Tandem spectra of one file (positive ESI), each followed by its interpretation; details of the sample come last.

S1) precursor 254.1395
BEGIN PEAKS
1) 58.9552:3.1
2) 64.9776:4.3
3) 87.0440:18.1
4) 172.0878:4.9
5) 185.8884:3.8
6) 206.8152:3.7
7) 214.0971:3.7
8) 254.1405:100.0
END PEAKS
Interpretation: Fragments with one fitting formula: 87.0440 C4H7O2+. Formula candidates: C13H20NO4+ (score 0.27, explains 40%). Retention time: 7.8 min.

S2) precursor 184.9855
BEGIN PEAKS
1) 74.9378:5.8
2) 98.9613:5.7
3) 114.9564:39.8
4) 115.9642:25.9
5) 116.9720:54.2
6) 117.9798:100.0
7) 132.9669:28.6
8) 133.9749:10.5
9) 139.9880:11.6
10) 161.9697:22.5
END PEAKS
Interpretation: Reads as inorganic or metal-containing ion. Confidence 0.80. Retention time: 7.8 min.

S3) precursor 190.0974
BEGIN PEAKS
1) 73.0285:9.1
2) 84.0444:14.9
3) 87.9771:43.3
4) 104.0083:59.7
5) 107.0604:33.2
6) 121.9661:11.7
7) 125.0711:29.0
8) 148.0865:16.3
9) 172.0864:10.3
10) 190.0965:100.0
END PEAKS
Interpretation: Tentative composition C10H12N3O+. Retention time: 8.1 min.

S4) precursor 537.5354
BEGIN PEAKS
1) 281.2949:28.5 (C18H37N2+)
2) 282.2788:100.0 (C18H36NO+)
3) 283.2823:6.4
4) 299.3054:20.7 (C18H39N2O+)
5) 537.5357:5.0 (precursor)
END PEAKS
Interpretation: Tentatively N-[2-(hexadecanoylamino)ethyl]hexadecanamide, CCCCCCCCCCCCCCCC(=O)NCCNC(=O)CCCCCCCCCCCCCCC or a related isomer (C34H68N2O2, [M+H]+). Class: Fatty Acyls. Confidence 0.68. Retention time: 7.9 min.
Structure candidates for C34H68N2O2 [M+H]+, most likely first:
  N-[2-(hexadecanoylamino)ethyl]hexadecanamide, CCCCCCCCCCCCCCCC(=O)NCCNC(=O)CCCCCCCCCCCCCCC (0.68)
  other (0.32)

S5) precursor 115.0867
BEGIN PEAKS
1) 56.0500:30.7 (C3H6N+ (loss of C2H5NO))
2) 59.0608:28.4 (C2H7N2+ (loss of C3H4O))
3) 70.0655:4.1 (C4H8N+ (loss of CH3NO))
4) 73.0763:100.0 (C3H9N2+ (loss of C2H2O))
5) 74.0603:10.9 (C3H8NO+ (loss of C2H3N))
6) 115.0867:9.2 (precursor)
END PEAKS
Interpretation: Ion C5H11N2O+, likely [M+H]+ of C5H10N2O; structure open. Confidence 0.90. Retention time: 8.0 min.
Structure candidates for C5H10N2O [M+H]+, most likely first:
  N-(1-aminopropylidene)acetamide, CCC(N)=NC(C)=O (0.10)
  N-ethanimidoyl-N-methylacetamide, CC(=N)N(C)C(C)=O (0.05)
  other (0.85)

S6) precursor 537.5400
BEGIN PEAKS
1) 216.9247:4.5
2) 281.2953:37.1 (C18H37N2+)
3) 282.2788:100.0 (C18H36NO+)
4) 299.3057:26.0 (C18H39N2O+)
END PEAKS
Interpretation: [M+H]+ of C34H68N2O2; probably N-[2-(hexadecanoylamino)ethyl]hexadecanamide, CCCCCCCCCCCCCCCC(=O)NCCNC(=O)CCCCCCCCCCCCCCC or a near isomer. Class: Fatty Acyls. Confidence 0.71. Retention time: 8.1 min.
Structure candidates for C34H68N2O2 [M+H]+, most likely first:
  N-[2-(hexadecanoylamino)ethyl]hexadecanamide, CCCCCCCCCCCCCCCC(=O)NCCNC(=O)CCCCCCCCCCCCCCC (0.71)
  other (0.29)

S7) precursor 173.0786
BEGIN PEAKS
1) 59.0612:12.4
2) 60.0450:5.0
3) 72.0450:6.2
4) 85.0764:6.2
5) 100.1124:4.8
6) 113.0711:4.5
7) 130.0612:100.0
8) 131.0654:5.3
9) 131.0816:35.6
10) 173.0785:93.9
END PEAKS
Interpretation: Fragments with one fitting formula: 131.0816 C5H11N2O2+. Retention time: 7.7 min.

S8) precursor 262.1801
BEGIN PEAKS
1) 57.0704:3.8 (C4H9+)
2) 58.0657:21.0 (C3H8N+)
3) 59.0608:29.7
4) 189.0908:4.8 (C12H13O2+ (loss of C4H11N))
5) 203.0968:2.4
6) 245.1525:4.0 (C16H21O2+ (loss of NH3))
7) 262.1801:100.0 (precursor)
END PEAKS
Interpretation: Composition C16H24NO2+; not identified further. A better scan would help confirm this. Confidence 0.97. Retention time: 7.7 min.

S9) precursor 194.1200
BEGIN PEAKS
1) 58.0656:23.8 (C3H8N+)
2) 89.0599:11.2
3) 135.0443:56.6 (C8H7O2+ (loss of C3H9N))
4) 135.0916:13.4
5) 136.0760:3.3 (C8H10NO+ (loss of C3H6O))
6) 136.0865:9.2
7) 152.0813:6.8
8) 152.1182:12.6
9) 176.0811:2.8
10) 194.1166:100.0 (precursor)
END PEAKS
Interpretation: Ion C11H16NO2+, likely [M+H]+ of C11H15NO2; structure open. Confidence 0.87. Retention time: 7.6 min.

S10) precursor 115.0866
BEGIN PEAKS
1) 56.0500:29.9 (C3H6N+ (loss of C2H5NO))
2) 59.0608:31.7 (C2H7N2+ (loss of C3H4O))
3) 60.0448:4.8 (C2H6NO+ (loss of C3H5N))
4) 73.0763:100.0 (C3H9N2+ (loss of C2H2O))
5) 74.0603:12.3 (C3H8NO+ (loss of C2H3N))
6) 115.0868:9.6 (precursor)
END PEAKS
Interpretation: Ion C5H11N2O+, likely [M+H]+ of C5H10N2O; structure open. Confidence 0.90. Retention time: 7.8 min.
Structure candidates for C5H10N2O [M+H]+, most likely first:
  N-(1-aminopropylidene)acetamide, CCC(N)=NC(C)=O (0.10)
  N-ethanimidoyl-N-methylacetamide, CC(=N)N(C)C(C)=O (0.05)
  other (0.85)

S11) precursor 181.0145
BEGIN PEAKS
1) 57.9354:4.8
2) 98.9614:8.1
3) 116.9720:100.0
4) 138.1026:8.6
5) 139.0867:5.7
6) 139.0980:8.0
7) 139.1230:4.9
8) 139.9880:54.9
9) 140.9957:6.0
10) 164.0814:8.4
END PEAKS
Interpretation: Likely nickel adduct ion: NiC6H9N3+. Confidence 0.54. Retention time: 7.9 min.

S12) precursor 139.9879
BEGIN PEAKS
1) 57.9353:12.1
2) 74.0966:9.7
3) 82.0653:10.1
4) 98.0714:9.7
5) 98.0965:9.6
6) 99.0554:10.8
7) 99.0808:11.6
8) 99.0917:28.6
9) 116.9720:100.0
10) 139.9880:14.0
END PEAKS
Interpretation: Likely nickel adduct ion: NiC4H6N2+. Confidence 0.60. Retention time: 7.7 min.

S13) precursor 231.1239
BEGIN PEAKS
1) 87.9768:7.6
2) 90.9768:25.0
3) 107.0602:10.8 (C6H7N2+)
4) 148.0871:20.6 (C8H10N3+ (loss of C4H5NO))
5) 149.0711:21.2 (C8H9N2O+ (loss of C4H6N2))
6) 150.0659:7.3 (C7H8N3O+ (loss of C5H7N))
7) 162.9981:35.2
8) 189.1141:17.8 (C10H13N4+ (loss of C2H2O))
9) 190.0980:17.7 (C10H12N3O+ (loss of C2H3N))
10) 231.1239:100.0 (precursor)
END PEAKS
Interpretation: Composition C12H15N4O+; not identified further. A better scan would help confirm this. Confidence 0.97. Retention time: 7.7 min.

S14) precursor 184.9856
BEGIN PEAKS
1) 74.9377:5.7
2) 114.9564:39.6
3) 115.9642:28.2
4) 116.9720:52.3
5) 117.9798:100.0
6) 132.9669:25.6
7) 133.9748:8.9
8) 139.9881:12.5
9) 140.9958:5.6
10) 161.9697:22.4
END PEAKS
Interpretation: Reads as inorganic or metal-containing ion. Confidence 0.80. Retention time: 8.0 min.

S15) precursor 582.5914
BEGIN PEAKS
1) 281.2947:31.1 (C18H37N2+)
2) 282.2786:100.0 (C18H36NO+)
3) 283.2821:4.6
4) 299.3060:22.6 (C18H39N2O+)
5) 537.5336:21.1 (C34H69N2O2+ (loss of C2H7N))
END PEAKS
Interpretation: Tentatively N-[2-(hexadecanoylamino)ethyl]octadecanamide, CCCCCCCCCCCCCCCCCC(=O)NCCNC(=O)CCCCCCCCCCCCCCC or a related isomer (C36H72N2O2, [M+NH4]+). Confidence 0.50. Retention time: 7.7 min.
Structure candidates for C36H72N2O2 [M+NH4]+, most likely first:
  N-[2-(hexadecanoylamino)ethyl]octadecanamide, CCCCCCCCCCCCCCCCCC(=O)NCCNC(=O)CCCCCCCCCCCCCCC (0.38)
  other (0.62)

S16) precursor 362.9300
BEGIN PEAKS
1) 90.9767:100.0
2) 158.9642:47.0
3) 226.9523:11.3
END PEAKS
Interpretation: Likely salt cluster ion: C2H9O10SNa6+. Confidence 0.97. Retention time: 8.0 min.

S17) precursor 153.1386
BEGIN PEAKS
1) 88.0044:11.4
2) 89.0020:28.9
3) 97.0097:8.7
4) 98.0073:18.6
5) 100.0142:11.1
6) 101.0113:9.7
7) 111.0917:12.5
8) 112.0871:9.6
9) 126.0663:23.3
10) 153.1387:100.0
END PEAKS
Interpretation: Tentative composition C9H17N2+. A better scan would help confirm this. Retention time: 7.6 min.

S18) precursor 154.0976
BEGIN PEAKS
1) 59.0608:18.6 (C2H7N2+ (loss of C5H5NO))
2) 101.0116:13.2
3) 109.0761:18.0 (C6H9N2+ (loss of CH3NO))
4) 111.0919:13.0 (C6H11N2+ (loss of HNCO))
5) 112.0871:41.4 (C5H10N3+ (loss of C2H2O))
6) 113.0710:15.0 (C5H9N2O+ (loss of C2H3N))
7) 113.1074:19.6
8) 126.0663:73.7 (C5H8N3O+ (loss of C2H4))
9) 136.0868:14.1 (C7H10N3+ (loss of H2O))
10) 154.0974:100.0 (precursor)
END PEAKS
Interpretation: Ion C7H12N3O+, likely [M+H]+ of C7H11N3O; structure open. Confidence 0.85. Retention time: 7.6 min.
Structure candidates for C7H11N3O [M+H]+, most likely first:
  N-Acetylhistamine, CC(=O)NCCc1c[nH]cn1 (0.34)
  other (0.66)

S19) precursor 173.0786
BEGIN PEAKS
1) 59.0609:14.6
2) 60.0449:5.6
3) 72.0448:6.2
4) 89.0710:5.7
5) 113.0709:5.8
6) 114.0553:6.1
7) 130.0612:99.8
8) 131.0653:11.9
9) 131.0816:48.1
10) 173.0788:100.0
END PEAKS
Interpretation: Fragments with one fitting formula: 131.0816 C5H11N2O2+, 114.0553 C5H8NO2+, 113.0709 C5H9N2O+. Retention time: 8.1 min.

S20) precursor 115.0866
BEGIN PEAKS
1) 56.0500:30.0 (C3H6N+ (loss of C2H5NO))
2) 59.0609:31.9 (C2H7N2+ (loss of C3H4O))
3) 60.0449:4.2 (C2H6NO+ (loss of C3H5N))
4) 70.0655:5.0 (C4H8N+ (loss of CH3NO))
5) 73.0763:100.0 (C3H9N2+ (loss of C2H2O))
6) 74.0603:13.0 (C3H8NO+ (loss of C2H3N))
7) 115.0869:9.3 (precursor)
END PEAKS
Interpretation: Ion C5H11N2O+, likely [M+H]+ of C5H10N2O; structure open. Confidence 0.90. Retention time: 7.6 min.
Structure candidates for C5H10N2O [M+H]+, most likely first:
  N-(1-aminopropylidene)acetamide, CCC(N)=NC(C)=O (0.10)
  N-ethanimidoyl-N-methylacetamide, CC(=N)N(C)C(C)=O (0.05)
  other (0.85)

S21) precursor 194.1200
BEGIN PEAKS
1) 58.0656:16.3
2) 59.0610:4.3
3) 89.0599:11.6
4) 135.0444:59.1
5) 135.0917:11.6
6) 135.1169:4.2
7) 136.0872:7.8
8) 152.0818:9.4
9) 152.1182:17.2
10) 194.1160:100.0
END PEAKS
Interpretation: Fragments with one fitting formula: 89.0599 C4H9O2+, 58.0656 C3H8N+. Possible markers: 89.0599 (polyethylene glycol unit). Retention time: 8.0 min.

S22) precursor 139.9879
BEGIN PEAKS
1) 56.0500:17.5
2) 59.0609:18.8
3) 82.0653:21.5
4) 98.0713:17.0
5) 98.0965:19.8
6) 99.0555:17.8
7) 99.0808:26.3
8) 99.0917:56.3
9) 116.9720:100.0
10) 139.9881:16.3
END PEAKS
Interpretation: No confident match or formula. Retention time: 8.0 min.

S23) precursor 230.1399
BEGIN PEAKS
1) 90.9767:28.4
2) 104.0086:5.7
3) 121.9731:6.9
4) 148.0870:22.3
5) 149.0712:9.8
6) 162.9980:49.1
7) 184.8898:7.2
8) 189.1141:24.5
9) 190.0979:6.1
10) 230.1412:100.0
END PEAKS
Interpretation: Tentative composition C12H16N5+. A better scan would help confirm this. Retention time: 8.0 min.

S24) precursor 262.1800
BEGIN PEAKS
1) 57.0704:3.1 (C4H9+)
2) 58.0656:24.8 (C3H8N+)
3) 59.0609:30.5
4) 152.9762:2.0
5) 186.9640:2.4
6) 189.0907:8.3 (C12H13O2+ (loss of C4H11N))
7) 262.1799:100.0 (precursor)
END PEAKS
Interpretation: Composition C16H24NO2+; not identified further. A better scan would help confirm this. Confidence 0.96. Retention time: 7.9 min.

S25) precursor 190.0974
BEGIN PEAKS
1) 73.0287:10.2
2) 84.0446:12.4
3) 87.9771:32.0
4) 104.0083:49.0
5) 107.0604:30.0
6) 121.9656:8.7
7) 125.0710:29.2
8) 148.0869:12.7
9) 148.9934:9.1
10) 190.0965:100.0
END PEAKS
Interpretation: Tentative composition C10H12N3O+. Retention time: 7.7 min.

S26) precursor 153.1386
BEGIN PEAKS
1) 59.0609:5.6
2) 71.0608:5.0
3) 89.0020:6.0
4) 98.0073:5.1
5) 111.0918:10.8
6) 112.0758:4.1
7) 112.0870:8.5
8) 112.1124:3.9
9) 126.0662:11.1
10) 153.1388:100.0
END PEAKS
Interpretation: Tentative composition C9H17N2+. Retention time: 8.0 min.

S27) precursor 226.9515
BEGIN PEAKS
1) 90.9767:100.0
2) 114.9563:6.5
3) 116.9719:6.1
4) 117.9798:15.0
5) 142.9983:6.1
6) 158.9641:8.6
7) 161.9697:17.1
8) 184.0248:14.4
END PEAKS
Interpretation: Reads as inorganic or metal-containing ion. Confidence 0.80. Retention time: 7.8 min.

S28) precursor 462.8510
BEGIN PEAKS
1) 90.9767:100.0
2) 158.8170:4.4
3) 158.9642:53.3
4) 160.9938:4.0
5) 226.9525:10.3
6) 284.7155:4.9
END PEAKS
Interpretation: Likely salt cluster ion: C4H8O10Cl2Na6K+. Confidence 0.87. Retention time: 7.8 min.

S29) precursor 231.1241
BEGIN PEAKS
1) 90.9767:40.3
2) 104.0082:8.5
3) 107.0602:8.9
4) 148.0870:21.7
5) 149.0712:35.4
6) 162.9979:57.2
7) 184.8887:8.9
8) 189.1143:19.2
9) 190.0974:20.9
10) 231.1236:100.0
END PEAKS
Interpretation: Composition C12H15N4O+; not identified further. A better scan would help confirm this. Retention time: 8.1 min.

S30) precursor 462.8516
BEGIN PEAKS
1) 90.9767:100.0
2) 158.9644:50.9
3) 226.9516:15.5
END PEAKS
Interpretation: Likely salt cluster ion: C4H8O10Cl2Na6K+. Confidence 0.87. Retention time: 8.0 min.

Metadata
Mass spectrometer: Q Exactive
Preparation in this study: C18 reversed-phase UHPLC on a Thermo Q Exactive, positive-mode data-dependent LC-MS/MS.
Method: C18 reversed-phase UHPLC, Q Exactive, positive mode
Run type: standard
Material: standard mix
Project: EMP 500 Metabolomics
Keywords: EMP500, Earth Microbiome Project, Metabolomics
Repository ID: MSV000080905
